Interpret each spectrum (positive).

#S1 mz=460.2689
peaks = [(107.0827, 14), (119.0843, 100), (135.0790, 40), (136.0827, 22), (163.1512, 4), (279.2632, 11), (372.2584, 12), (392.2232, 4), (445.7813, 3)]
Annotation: Best ion formula, uncertain: C26H38NO6+. This scan alone may not settle the call. Observed at 1290 s.

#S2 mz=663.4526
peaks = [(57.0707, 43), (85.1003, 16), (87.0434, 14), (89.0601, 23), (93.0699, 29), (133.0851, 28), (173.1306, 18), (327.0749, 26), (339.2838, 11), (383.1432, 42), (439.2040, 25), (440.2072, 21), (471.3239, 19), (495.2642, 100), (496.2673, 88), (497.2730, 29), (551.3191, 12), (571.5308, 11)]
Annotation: C42H64O4P+; most likely C42H63O4P as [M+H]+. No structure assigned. Observed at 1290 s.

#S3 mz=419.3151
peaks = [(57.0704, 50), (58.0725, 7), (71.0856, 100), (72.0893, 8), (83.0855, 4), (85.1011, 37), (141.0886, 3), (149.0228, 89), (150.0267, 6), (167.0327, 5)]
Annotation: By mass alone: 149.0228 C8H5O3+, 85.1011 C6H13+, 71.0856 C5H11+. Often a marker: 149.0228 (phthalate); isomers are possible. Observed at 1287 s.

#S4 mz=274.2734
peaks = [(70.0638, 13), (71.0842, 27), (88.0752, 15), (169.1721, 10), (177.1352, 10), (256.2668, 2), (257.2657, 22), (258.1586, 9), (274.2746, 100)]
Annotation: The ion is C16H36NO2+. Observed at 1292 s.

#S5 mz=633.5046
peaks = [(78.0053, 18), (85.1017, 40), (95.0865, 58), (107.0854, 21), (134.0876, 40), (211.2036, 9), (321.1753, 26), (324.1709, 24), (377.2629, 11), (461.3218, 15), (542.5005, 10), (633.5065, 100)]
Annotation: Best ion formula, uncertain: C34H69N2O8+. This scan alone may not settle the call. Observed at 1284 s.

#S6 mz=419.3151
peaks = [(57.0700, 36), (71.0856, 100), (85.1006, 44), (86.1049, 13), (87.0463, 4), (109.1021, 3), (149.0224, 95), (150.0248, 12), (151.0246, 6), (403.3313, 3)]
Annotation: By mass alone: 71.0856 C5H11+, 57.0700 C4H9+. Observed at 1292 s.

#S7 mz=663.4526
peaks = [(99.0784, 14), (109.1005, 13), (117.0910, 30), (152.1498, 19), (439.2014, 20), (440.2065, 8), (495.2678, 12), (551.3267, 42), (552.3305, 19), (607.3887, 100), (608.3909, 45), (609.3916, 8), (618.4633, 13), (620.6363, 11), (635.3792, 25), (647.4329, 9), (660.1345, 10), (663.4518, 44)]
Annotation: [M+H]+ of C42H63O4P; a weak lead is Tris(2,4-di-tert-butylphenyl)phosphate, CC(C)(C)c1ccc(OP(=O)(Oc2ccc(C(C)(C)C)cc2C(C)(C)C)Oc2ccc(C(C)(C)C)cc2C(C)(C)C)c(C(C)(C)C)c1 or something close to it. Observed at 1291 s.

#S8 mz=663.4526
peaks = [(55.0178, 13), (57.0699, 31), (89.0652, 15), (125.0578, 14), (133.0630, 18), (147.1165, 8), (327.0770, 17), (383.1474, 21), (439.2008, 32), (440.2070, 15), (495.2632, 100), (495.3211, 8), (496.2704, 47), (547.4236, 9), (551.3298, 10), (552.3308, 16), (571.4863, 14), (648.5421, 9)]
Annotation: By mass alone: 147.1165 C11H15+, 57.0699 C4H9+, 55.0178 C3H3O+. Observed at 1295 s.

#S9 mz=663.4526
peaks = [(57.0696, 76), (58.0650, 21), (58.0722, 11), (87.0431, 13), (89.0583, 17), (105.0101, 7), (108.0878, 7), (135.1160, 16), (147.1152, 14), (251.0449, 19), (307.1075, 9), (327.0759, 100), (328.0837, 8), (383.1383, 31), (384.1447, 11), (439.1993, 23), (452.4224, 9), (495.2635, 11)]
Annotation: The ion is C42H64O4P+. This scan alone may not settle the call. Observed at 1290 s.

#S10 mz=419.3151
peaks = [(57.0697, 62, "C4H9+"), (58.0739, 7), (65.0372, 8), (71.0858, 84, "C5H11+"), (72.0886, 2), (85.1003, 28, "C6H13+"), (109.1008, 6, "C8H13+"), (116.0704, 4), (121.0275, 8, "C7H5O2+"), (149.0220, 100), (150.0263, 16), (171.0624, 5), (186.0478, 7), (262.0853, 4)]
Annotation: C26H43O4+; most likely C26H42O4 as [M+H]+. No structure assigned. Class: Benzene and substituted derivatives. This scan alone may not settle the call. (p = 0.75). Observed at 1292 s.
Candidates for C26H42O4 [M+H]+, with the chance of each: 0.27 Diisononyl phthalate, CC(C)CCCCCCOC(=O)c1ccccc1C(=O)OCCCCCCC(C)C; 0.03 bis(3,3,5-trimethylhexyl) benzene-1,2-dicarboxylate, CC(C)CC(C)(C)CCOC(=O)c1ccccc1C(=O)OCCC(C)(C)CC(C)C; 0.03 Octyl decyl phthalate, CCCCCCCCCCOC(=O)c1ccccc1C(=O)OCCCCCCCC; 0.67 something else

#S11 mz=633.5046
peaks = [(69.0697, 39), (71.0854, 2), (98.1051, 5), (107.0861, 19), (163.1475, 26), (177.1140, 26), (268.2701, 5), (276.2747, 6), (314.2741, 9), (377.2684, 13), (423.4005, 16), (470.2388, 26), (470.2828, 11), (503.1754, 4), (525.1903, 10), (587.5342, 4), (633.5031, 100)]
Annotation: Best ion formula, uncertain: C34H69N2O8+. This scan alone may not settle the call. Observed at 1286 s.

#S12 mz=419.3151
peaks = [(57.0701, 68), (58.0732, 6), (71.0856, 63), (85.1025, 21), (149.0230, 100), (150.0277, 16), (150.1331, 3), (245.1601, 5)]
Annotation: Ranked ion formulas (unconfirmed): C26H43O4+ (score 0.88, explains 58%). The first would be C26H42O4 as [M+H]+. If C26H43O4+: main product ions: 149.0230 C8H5O3+, 71.0856 C5H11+, 57.0701 C4H9+. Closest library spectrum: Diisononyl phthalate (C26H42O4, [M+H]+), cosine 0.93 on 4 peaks; too weak to name it. Observed at 1291 s.

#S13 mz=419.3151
peaks = [(57.0699, 30, "C4H9+"), (58.0731, 12), (67.0530, 10), (69.0700, 10, "C5H9+"), (71.0856, 49, "C5H11+"), (72.0884, 5), (85.0260, 6), (85.1004, 14, "C6H13+"), (121.0281, 5, "C7H5O2+"), (138.0693, 10), (149.0232, 100, "C8H5O3+"), (150.0249, 14), (152.0595, 3), (169.0613, 4), (171.0262, 4), (225.9428, 3), (262.0801, 6), (310.0413, 6)]
Annotation: C26H43O4+; most likely C26H42O4 as [M+H]+. No structure assigned. This scan alone may not settle the call. (p = 0.75). Observed at 1294 s.
Candidates for C26H42O4 [M+H]+, with the chance of each: 0.27 Diisononyl phthalate, CC(C)CCCCCCOC(=O)c1ccccc1C(=O)OCCCCCCC(C)C; 0.03 bis(3,3,5-trimethylhexyl) benzene-1,2-dicarboxylate, CC(C)CC(C)(C)CCOC(=O)c1ccccc1C(=O)OCCC(C)(C)CC(C)C; 0.03 Octyl decyl phthalate, CCCCCCCCCCOC(=O)c1ccccc1C(=O)OCCCCCCCC; 0.67 something else

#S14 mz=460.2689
peaks = [(73.0264, 14), (91.0534, 27, "C7H7+"), (107.0849, 100, "C8H11+"), (119.0841, 46), (119.1598, 8), (190.1567, 23), (237.1454, 21), (270.1004, 6)]
Annotation: Best ion formula, uncertain: C26H38NO6+. This scan alone may not settle the call. (p = 0.79). Observed at 1290 s.

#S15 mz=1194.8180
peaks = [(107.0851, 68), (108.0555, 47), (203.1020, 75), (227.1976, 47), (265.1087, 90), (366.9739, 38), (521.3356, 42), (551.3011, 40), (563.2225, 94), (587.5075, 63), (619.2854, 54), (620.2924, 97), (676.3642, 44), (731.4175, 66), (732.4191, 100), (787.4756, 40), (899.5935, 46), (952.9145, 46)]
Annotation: By mass alone: 108.0555 C5H6N3+, 107.0851 C8H11+. Observed at 1293 s.

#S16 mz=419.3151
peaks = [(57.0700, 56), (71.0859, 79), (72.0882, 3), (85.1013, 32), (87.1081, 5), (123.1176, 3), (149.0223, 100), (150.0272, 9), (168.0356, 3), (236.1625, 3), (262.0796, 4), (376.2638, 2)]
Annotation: By mass alone: 85.1013 C6H13+, 71.0859 C5H11+, 57.0700 C4H9+. Observed at 1294 s.

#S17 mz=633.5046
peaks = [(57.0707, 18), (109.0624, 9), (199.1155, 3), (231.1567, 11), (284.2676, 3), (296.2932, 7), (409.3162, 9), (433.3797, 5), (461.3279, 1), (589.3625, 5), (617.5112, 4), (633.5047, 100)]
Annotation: Best ion formula, uncertain: C34H69N2O8+. This scan alone may not settle the call. Observed at 1284 s.

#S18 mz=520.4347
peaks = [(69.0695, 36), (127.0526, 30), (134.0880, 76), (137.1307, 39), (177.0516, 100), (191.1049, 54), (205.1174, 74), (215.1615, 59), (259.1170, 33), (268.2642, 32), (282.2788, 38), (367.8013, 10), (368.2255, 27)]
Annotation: Best ion formula, uncertain: C32H58NO4+. This scan alone may not settle the call. Some main peaks are unassigned, so the spectrum may be mixed. Observed at 1285 s.

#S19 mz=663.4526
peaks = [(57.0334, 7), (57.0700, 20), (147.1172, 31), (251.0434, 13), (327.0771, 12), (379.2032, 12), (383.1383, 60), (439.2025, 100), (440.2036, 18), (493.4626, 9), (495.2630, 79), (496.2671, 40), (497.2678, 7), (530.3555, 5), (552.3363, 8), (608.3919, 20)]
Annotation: By mass alone: 57.0700 C4H9+, 57.0334 C3H5O+. Observed at 1288 s.

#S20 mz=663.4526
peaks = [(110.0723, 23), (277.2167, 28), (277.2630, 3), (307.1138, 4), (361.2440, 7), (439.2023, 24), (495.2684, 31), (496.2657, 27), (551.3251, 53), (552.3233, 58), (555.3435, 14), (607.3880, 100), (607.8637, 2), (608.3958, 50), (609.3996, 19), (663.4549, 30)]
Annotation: [M+H]+ of C42H63O4P, probably Tris(2,4-di-tert-butylphenyl)phosphate, CC(C)(C)c1ccc(OP(=O)(Oc2ccc(C(C)(C)C)cc2C(C)(C)C)Oc2ccc(C(C)(C)C)cc2C(C)(C)C)c(C(C)(C)C)c1. Observed at 1288 s.

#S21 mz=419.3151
peaks = [(57.0704, 29, "C4H9+"), (58.0720, 3), (65.0399, 33), (71.0844, 35), (77.0390, 7, "C6H5+"), (93.0329, 45, "C6H5O+"), (94.0365, 17), (94.0553, 3), (121.0290, 43, "C7H5O2+"), (122.0300, 10), (123.0797, 4), (149.0222, 100, "C8H5O3+"), (185.0396, 6), (190.1185, 12), (231.1413, 8)]
Annotation: C26H43O4+; most likely C26H42O4 as [M+H]+. No structure assigned. Class: Benzene and substituted derivatives. This scan alone may not settle the call. (p = 0.87). Observed at 1285 s.
Candidates for C26H42O4 [M+H]+, with the chance of each: 0.05 Diisononyl phthalate, CC(C)CCCCCCOC(=O)c1ccccc1C(=O)OCCCCCCC(C)C; 0.05 CC(C)CCCCCCCCOC(=O)c1ccccc1C(=O)OCCCCC(C)C; 0.90 something else

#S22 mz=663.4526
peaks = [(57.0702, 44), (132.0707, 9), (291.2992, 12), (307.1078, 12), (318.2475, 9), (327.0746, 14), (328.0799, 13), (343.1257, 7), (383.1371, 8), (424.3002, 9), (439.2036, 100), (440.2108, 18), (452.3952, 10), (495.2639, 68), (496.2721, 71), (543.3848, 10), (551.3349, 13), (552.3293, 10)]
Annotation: By mass alone: 57.0702 C4H9+. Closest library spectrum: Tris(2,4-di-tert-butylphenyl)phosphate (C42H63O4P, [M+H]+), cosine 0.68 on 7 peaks; too weak to name it. Observed at 1294 s.

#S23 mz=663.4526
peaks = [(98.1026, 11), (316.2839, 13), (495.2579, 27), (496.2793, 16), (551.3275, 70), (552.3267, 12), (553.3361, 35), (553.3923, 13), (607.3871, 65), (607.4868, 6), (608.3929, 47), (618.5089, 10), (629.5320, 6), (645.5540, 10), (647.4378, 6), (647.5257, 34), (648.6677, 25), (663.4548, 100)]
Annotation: The ion is C42H64O4P+. Observed at 1293 s.

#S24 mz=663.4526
peaks = [(57.0676, 10), (65.0382, 6, "C5H5+"), (71.0862, 17, "C5H11+"), (283.2608, 7), (327.0736, 23), (332.9883, 11), (383.1407, 37, "C22H24O4P+"), (384.1345, 5), (385.1394, 4), (439.2029, 100, "C26H32O4P+"), (440.2063, 22), (441.2151, 3), (495.2646, 78, "C30H40O4P+"), (496.2675, 35), (497.2625, 5), (551.3289, 6, "C34H48O4P+"), (552.3301, 3), (607.3840, 2)]
Annotation: [M+H]+ of C42H63O4P, probably Tris(2,4-di-tert-butylphenyl)phosphate, CC(C)(C)c1ccc(OP(=O)(Oc2ccc(C(C)(C)C)cc2C(C)(C)C)Oc2ccc(C(C)(C)C)cc2C(C)(C)C)c(C(C)(C)C)c1. Class: Organic phosphoric acids and derivatives. (p = 0.79). Observed at 1291 s.
Candidates for C42H63O4P [M+H]+, with the chance of each: 0.79 Tris(2,4-di-tert-butylphenyl)phosphate, CC(C)(C)c1ccc(OP(=O)(Oc2ccc(C(C)(C)C)cc2C(C)(C)C)Oc2ccc(C(C)(C)C)cc2C(C)(C)C)c(C(C)(C)C)c1; 0.21 something else

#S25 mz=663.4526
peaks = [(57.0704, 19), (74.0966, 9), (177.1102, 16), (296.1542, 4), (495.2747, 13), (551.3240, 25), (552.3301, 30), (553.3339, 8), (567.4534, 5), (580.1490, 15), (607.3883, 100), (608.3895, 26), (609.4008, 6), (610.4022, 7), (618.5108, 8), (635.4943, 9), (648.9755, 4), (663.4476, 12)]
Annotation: The ion is C42H64O4P+. This scan alone may not settle the call. Observed at 1295 s.

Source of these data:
Source: Tolypocladium inflatum
MS platform: 6545 Q-TOF LC/MS
Preparation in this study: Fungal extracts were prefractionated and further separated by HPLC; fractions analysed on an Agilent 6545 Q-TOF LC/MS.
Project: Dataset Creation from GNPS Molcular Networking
